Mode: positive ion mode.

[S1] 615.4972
{615.4976=100 <precursor>; 613.4821=44; 95.0857=37 <C7H11+>; 109.1009=31 <C8H13+>; 133.1014=25 <C10H13+>; 147.1168=23 <C11H15+>; 81.0702=21 <C6H9+>; 135.1155=20; 107.0848=20 <C8H11+>; 161.1310=18; 261.2227=15; 123.1163=14 <C9H15+>; 121.0996=14; 93.0697=14 <C7H9+>; 335.2581=13 <C21H35O3+>; 201.1615=11; 67.0523=11; 119.0854=11 <C9H11+>; 149.1317=10 <C11H17+>; 83.0499=10 <C5H7O+>; 131.0839=9; 187.1475=9 <C14H19+>; 69.0697=8 <C5H9+>; 159.1141=8; 124.1195=8; 171.1176=7; 241.1941=7 <C18H25+>; 263.2356=7 <C18H31O+>; 163.1147=7; 145.1025=7; 189.1657=7; 91.0550=7 <C7H7+>; 97.0628=6; 137.0963=6 <C9H13O+>; 247.2083=6; 165.0851=6}
Assignment: Ion formula probably C39H67O5+. Eluted at 1494 s.

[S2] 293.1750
{149.0224=100 <C8H5O3+>; 71.0856=26 <C5H11+>; 81.0695=11 <C6H9+>; 121.0309=11; 150.0273=10; 193.1038=10; 57.0691=9 <C4H9+>; 88.0091=8; 155.1297=8; 148.8808=7; 133.0703=7; 167.0361=7; 149.0569=7; 69.0693=6 <C5H9+>; 101.0585=6 <C5H9O2+>; 248.1033=6; 65.0400=6; 85.1019=6 <C6H13+>; 167.0652=6; 183.0319=6; 93.0682=5}
Assignment: C17H25O4+; most likely C17H24O4 as [M+H]+. No structure assigned. Eluted at 1494 s.
Chance of each structure for C17H24O4 [M+H]+: monoisononyl phthalate, CC(C)CCCCCCOC(=O)c1ccccc1C(=O)O (0.11) | 2-(4-methyloctoxycarbonyl)benzoic acid, CCCCC(C)CCCOC(=O)c1ccccc1C(=O)O (0.07) | 2-nonoxycarbonylbenzoic acid, CCCCCCCCCOC(=O)c1ccccc1C(=O)O (0.06) | 2-(2-methyloctoxycarbonyl)benzoic acid, CCCCCCC(C)COC(=O)c1ccccc1C(=O)O (0.04) | none of these (0.72)

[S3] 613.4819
{613.4849=100 <precursor>; 95.0854=64 <C7H11+>; 81.0690=32 <C6H9+>; 109.1012=27 <C8H13+>; 175.1493=22; 105.0689=21 <C8H9+>; 147.1163=21 <C11H15+>; 107.0840=19; 93.0700=18 <C7H9+>; 133.1001=15 <C10H13+>; 145.1002=15 <C11H13+>; 67.0546=14 <C5H7+>; 187.1464=14; 83.0855=13 <C6H11+>; 161.1320=13 <C12H17+>; 135.1158=13 <C10H15+>; 335.2543=13; 123.1167=12 <C9H15+>; 149.1325=11 <C11H17+>; 119.0844=10 <C9H11+>; 259.2038=10 <C18H27O+>; 97.1005=9 <C7H13+>; 55.0528=9; 429.3333=8 <C28H45O3+>; 157.0999=8 <C12H13+>; 163.1492=8; 195.1136=8; 55.0186=7 <C3H3O+>; 91.0545=7 <C7H7+>; 137.1327=7 <C10H17+>; 191.1792=7 <C14H23+>; 193.1601=7; 217.2498=7; 79.0544=7 <C6H7+>; 159.1195=7; 283.2438=6}
Assignment: C39H65O5+; most likely C39H64O5 as [M+H]+. No structure assigned. Eluted at 1497 s.

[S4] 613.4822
{613.4843=100 <precursor>; 95.0856=40 <C7H11+>; 147.1167=29 <C11H15+>; 107.0846=26 <C8H11+>; 67.0546=22 <C5H7+>; 109.1021=22; 81.0695=21 <C6H9+>; 93.0689=19 <C7H9+>; 121.1007=19 <C9H13+>; 105.0690=14 <C8H9+>; 137.1319=14 <C10H17+>; 149.1324=13 <C11H17+>; 131.0854=12 <C10H11+>; 119.0842=12; 133.1006=12 <C10H13+>; 159.1172=11 <C12H15+>; 242.1978=11; 55.0531=11 <C4H7+>; 225.1618=10; 167.1411=9; 171.1168=9 <C13H15+>; 97.1005=9 <C7H13+>; 199.1459=9; 123.1158=9 <C9H15+>; 215.1785=8 <C16H23+>; 263.2336=8; 261.2221=8 <C18H29O+>; 335.2597=8; 135.1168=8 <C10H15+>; 387.2878=7 <C25H39O3+>; 120.0907=7; 241.1890=7; 329.2811=7; 91.0561=7; 147.0794=7 <C10H11O+>; 595.4642=7}
Assignment: C39H65O5+; most likely C39H64O5 as [M+H]+. No structure assigned. Likely class: Glycerolipids. Eluted at 1498 s.

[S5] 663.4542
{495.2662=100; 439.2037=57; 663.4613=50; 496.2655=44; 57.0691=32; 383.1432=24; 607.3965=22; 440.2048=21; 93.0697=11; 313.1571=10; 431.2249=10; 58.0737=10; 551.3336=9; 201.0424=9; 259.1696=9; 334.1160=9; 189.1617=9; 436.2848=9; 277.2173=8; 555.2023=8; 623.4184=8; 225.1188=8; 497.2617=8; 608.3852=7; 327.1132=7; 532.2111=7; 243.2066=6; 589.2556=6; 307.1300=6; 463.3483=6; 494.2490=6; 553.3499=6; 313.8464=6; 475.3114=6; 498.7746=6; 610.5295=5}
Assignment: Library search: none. No formula scored well. Fragments with one fitting formula: 93.0697 C7H9+, 57.0691 C4H9+. Eluted at 1503 s.

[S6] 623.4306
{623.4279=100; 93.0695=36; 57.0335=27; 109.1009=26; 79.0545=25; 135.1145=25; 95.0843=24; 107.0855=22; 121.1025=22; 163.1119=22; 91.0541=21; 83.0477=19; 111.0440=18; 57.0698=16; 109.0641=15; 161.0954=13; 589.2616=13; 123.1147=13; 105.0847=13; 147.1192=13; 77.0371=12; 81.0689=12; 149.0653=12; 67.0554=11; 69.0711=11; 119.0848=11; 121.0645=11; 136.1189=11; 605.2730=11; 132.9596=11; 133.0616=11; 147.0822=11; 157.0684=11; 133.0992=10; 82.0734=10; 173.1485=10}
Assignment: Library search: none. No formula scored well. Fragments with one fitting formula: 163.1119 C11H15O+, 119.0848 C9H11+, 111.0440 C6H7O2+, 109.1009 C8H13+, 107.0855 C8H11+, 93.0695 C7H9+, 91.0541 C7H7+, 81.0689 C6H9+, 79.0545 C6H7+, 57.0698 C4H9+, 57.0335 C3H5O+. Possible markers: 91.0541 (benzyl or tropylium). Eluted at 1504 s.

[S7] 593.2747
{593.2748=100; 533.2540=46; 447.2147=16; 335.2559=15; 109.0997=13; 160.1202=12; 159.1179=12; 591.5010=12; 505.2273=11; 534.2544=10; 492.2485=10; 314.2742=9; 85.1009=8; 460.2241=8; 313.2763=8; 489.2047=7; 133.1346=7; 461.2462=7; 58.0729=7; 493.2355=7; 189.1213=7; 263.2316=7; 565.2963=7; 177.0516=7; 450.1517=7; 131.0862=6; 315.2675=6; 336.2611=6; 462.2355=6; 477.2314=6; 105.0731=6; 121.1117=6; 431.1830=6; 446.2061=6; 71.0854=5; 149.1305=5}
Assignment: Ion formula probably C35H37N4O5+. Eluted at 1505 s.

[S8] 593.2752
{593.2750=100 <precursor>; 533.2516=37 <C33H33N4O3+ (loss of C2H4O2)>; 505.2241=17 <C31H29N4O3+ (loss of C4H8O2)>; 534.2566=15; 460.2273=11 <C32H30NO2+>; 95.0845=9 <C7H11+>; 591.4950=9; 462.2379=9 <C27H32N3O4+>; 335.2602=8; 261.2322=7; 147.1135=7 <C6H15N2O2+>; 506.2262=7; 492.2532=7 <C33H34NO3+>; 461.2327=6 <C30H29N4O+>; 123.1167=6 <C9H15+>; 434.2396=6; 447.2188=6; 431.1748=5 <C29H23N2O2+>; 519.2441=5; 81.0679=5; 313.2757=5; 505.2648=5; 105.0697=5 <C8H9+>; 433.2301=5; 83.0837=5; 573.4915=5; 107.0826=4; 57.0712=4; 459.2179=4; 473.2390=4; 564.2279=4; 261.2151=4; 149.1299=4; 461.2840=4; 565.2457=4 <C33H33N4O5+ (loss of C2H4)>; 86.1038=4}
Assignment: Ion formula probably C35H37N4O5+. Eluted at 1505 s.

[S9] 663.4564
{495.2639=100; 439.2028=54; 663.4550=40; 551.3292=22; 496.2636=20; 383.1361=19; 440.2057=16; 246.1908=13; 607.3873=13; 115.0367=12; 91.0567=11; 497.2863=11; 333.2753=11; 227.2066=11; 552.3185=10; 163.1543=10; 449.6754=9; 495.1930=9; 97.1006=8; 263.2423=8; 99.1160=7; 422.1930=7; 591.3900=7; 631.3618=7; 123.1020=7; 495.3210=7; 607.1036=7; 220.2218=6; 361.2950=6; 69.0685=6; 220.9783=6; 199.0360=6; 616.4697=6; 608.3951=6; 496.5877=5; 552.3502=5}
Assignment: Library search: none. No formula scored well. Fragments with one fitting formula: 163.1543 C6H19N4O+, 99.1160 C7H15+, 97.1006 C7H13+. Eluted at 1506 s.

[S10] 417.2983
{149.0235=100 <C8H5O3+>; 151.0764=75; 71.0863=46 <C5H11+>; 69.0701=45 <C5H9+>; 123.0798=27 <C8H11O+>; 152.0805=21; 125.1332=19; 83.0864=18; 81.0726=17; 85.1000=17 <C6H13+>; 177.0890=17; 95.0880=16; 153.0538=15 <C8H9O3+>; 97.1000=14 <C7H13+>; 107.0869=13; 86.1054=12; 57.0745=11; 148.9749=11; 215.0184=11; 143.1501=10; 61.0272=10; 193.1788=10; 150.0250=10; 105.0711=9; 179.1472=9; 103.9802=9; 79.0534=9 <C6H7+>; 206.0941=9; 168.1335=9; 83.0504=8; 135.0784=8; 125.0611=8; 173.9469=8; 93.0671=8; 149.0524=8; 94.0734=8}
Assignment: Ion formula probably C26H41O4+. Eluted at 1506 s.
Chance of each structure for C26H40O4 [M+H]+: 2-[(Z)-octadec-9-enoxy]carbonylbenzoic acid, CCCCCCCCC=CCCCCCCCCOC(=O)c1ccccc1C(=O)O (0.14) | 2-octadec-17-enoxycarbonylbenzoic acid, C=CCCCCCCCCCCCCCCCCOC(=O)c1ccccc1C(=O)O (0.04) | 2-[(E)-octadec-2-enoxy]carbonylbenzoic acid, CCCCCCCCCCCCCCCC=CCOC(=O)c1ccccc1C(=O)O (0.03) | none of these (0.79)

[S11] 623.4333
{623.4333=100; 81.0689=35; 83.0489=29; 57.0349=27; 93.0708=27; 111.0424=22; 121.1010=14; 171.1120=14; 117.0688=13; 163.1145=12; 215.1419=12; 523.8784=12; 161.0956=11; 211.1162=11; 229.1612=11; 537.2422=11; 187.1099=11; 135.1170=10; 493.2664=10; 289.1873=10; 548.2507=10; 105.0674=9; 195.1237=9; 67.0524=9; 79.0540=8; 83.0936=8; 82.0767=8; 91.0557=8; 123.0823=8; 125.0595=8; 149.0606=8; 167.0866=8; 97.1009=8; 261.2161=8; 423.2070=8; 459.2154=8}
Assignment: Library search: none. No formula scored well. Fragments with one fitting formula: 135.1170 C10H15+, 125.0595 C7H9O2+, 121.1010 C9H13+, 117.0688 C9H9+, 97.1009 C7H13+, 81.0689 C6H9+, 79.0540 C6H7+. Eluted at 1507 s.

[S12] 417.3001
{151.0745=100 <C9H11O2+>; 149.0224=35 <C8H5O3+>; 85.1007=23 <C6H13+>; 69.0705=22 <C5H9+>; 57.0698=17 <C4H9+>; 83.0841=17; 191.1064=9 <C12H15O2+>; 71.0845=9 <C5H11+>; 89.0579=8; 153.0574=8; 95.0840=7; 81.0714=6; 363.1776=5; 125.0561=5; 161.1316=5 <C12H17+>; 45.8997=4; 143.9712=4; 219.1394=4; 240.0725=4; 85.1216=4; 119.0849=4 <C9H11+>; 236.0780=4; 167.0331=4 <C8H7O4+>}
Assignment: The ion is C26H41O4+. This scan alone may not settle the call. Eluted at 1507 s.

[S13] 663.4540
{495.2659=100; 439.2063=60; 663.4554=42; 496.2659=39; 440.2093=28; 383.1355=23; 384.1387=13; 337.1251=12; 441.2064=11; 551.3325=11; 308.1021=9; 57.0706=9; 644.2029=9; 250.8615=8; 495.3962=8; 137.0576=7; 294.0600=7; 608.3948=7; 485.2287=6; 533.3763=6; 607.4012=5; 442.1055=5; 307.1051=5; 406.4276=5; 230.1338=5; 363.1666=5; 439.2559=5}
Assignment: The ion is C42H64O4P+. This scan alone may not settle the call. Eluted at 1508 s.

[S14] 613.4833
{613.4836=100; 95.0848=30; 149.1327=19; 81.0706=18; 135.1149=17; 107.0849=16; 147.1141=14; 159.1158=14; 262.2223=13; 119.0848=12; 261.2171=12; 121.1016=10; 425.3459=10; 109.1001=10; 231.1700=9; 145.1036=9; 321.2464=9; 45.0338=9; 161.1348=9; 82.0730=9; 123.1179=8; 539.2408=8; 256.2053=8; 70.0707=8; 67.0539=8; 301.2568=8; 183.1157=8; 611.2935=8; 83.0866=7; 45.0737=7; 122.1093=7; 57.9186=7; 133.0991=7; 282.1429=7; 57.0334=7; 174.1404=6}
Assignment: Ion formula probably C39H65O5+. Eluted at 1509 s.

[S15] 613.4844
{613.4836=100 <precursor>; 109.1007=35 <C8H13+>; 161.1320=25 <C12H17+>; 145.1001=25 <C11H13+>; 121.1002=24 <C9H13+>; 107.0848=20 <C8H11+>; 123.1162=17 <C9H15+>; 539.2411=17; 133.0854=15; 137.0594=12 <C8H9O2+>; 147.1160=12 <C11H15+>; 595.4722=12 <C39H63O4+ (loss of H2O)>; 81.0703=11 <C6H9+>; 199.1459=11; 95.0847=11 <C7H11+>; 105.0690=11 <C8H9+>; 337.2715=11 <C21H37O3+>; 260.2130=10 <C18H28O+•>; 79.0545=10 <C6H7+>; 97.1031=9; 262.2222=9; 287.2368=9 <C20H31O+>; 540.4550=9 <C36H60O3+•>; 240.9317=9; 313.2598=8; 221.1259=8; 335.2526=8; 189.1630=8 <C14H21+>; 496.2366=8; 568.3076=8; 89.0691=8; 206.0389=8; 431.2143=7; 179.1039=7; 119.0880=7; 181.0981=7}
Assignment: Ion formula probably C39H65O5+. Eluted at 1510 s.

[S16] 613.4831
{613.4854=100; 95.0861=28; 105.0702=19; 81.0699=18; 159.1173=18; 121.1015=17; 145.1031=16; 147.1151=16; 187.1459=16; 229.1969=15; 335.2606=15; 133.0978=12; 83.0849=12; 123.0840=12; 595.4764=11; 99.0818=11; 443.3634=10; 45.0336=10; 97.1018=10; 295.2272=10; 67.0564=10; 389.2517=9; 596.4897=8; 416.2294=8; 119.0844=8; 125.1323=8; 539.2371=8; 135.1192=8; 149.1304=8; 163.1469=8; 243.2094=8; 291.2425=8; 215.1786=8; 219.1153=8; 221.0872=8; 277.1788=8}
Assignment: Ion formula probably C39H65O5+. Eluted at 1510 s.

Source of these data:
Source: Nepenthes x ventrata
Acquired on: Bruker Daltonics maXis series
This injection: time: 72 h; method: concentrated injection, positive mode; material: leaf blade; extract: polar (methanol buffer); treatment: fed Drosophila melanogaster
Dataset: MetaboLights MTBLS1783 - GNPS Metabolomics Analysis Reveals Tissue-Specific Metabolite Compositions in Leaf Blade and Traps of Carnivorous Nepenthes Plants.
Tags: GNPS Metabolomics MetaboLights
